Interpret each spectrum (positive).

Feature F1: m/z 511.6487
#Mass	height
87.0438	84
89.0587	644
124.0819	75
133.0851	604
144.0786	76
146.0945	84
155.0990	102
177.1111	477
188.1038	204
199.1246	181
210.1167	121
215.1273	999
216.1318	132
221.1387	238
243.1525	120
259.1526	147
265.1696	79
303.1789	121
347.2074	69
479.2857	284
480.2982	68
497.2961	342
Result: Fragments with one fitting formula: 89.0587 C4H9O2+, 87.0438 C4H7O2+. No confident formula. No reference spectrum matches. Retention 227 s.

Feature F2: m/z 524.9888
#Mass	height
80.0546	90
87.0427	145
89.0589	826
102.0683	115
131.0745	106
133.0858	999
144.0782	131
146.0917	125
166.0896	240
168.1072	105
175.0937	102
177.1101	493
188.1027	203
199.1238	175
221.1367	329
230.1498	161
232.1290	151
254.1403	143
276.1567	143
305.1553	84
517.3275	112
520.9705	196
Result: Fragments with one fitting formula: 146.0917 C5H12N3O2+, 89.0589 C4H9O2+. No confident formula. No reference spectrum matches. Retention 227 s.

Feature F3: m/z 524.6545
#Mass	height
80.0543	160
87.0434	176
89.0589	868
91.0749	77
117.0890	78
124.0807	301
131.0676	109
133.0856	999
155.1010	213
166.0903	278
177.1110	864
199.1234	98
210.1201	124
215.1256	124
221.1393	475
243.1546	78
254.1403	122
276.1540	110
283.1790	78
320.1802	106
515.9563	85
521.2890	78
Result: Fragments with one fitting formula: 91.0749 C4H11O2+, 89.0589 C4H9O2+, 87.0434 C4H7O2+. No confident formula. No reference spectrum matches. Retention 227 s.

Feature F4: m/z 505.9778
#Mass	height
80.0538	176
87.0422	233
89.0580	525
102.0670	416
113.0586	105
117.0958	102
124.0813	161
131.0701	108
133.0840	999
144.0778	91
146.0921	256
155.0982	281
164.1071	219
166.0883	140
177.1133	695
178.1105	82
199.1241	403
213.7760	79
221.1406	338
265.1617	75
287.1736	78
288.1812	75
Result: Fragments with one fitting formula: 164.1071 C10H14NO+. No confident formula. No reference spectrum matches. Retention 228 s.

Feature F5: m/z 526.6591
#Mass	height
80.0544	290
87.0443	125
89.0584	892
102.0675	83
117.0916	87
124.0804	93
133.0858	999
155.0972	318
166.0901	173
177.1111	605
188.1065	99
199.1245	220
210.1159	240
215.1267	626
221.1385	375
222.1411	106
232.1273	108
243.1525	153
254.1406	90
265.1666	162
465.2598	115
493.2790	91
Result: Fragments with one fitting formula: 117.0916 C6H13O2+, 87.0443 C4H7O2+. No confident formula. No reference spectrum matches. Retention 228 s.

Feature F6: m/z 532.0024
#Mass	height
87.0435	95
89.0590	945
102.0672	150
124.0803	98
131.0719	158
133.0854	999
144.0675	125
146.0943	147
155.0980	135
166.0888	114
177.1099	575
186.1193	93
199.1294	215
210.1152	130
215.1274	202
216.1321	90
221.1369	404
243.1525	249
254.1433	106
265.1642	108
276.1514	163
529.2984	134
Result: Fragments with one fitting formula: 89.0590 C4H9O2+, 87.0435 C4H7O2+. No confident formula. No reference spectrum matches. Retention 228 s.

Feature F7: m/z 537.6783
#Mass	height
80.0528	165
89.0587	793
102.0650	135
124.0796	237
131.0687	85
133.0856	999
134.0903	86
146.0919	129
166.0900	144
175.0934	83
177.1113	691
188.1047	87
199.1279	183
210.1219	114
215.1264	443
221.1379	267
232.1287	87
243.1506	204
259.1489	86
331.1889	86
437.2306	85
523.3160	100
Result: Fragments with one fitting formula: 146.0919 C5H12N3O2+, 102.0650 C3H8N3O+, 89.0587 C4H9O2+. No confident formula. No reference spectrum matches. Retention 229 s.

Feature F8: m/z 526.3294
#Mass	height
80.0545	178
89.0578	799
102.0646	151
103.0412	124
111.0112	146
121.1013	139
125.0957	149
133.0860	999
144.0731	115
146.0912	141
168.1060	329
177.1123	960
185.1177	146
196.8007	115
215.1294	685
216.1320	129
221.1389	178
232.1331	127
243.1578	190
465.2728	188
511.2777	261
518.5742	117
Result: Fragments with one fitting formula: 146.0912 C5H12N3O2+, 133.0860 C6H13O3+, 121.1013 C9H13+. No confident formula. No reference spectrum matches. Retention 229 s.

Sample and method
Species: Homo sapiens
Acquired on: maXis impact HD
Study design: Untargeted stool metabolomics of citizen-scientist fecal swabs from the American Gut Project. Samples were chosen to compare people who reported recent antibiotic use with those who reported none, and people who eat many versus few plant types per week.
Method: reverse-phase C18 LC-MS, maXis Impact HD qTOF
Material: stool (fecal swab)
Extract: 90% ethanol-water
Project: American Gut Phase 1 - Metabolomics
Accession: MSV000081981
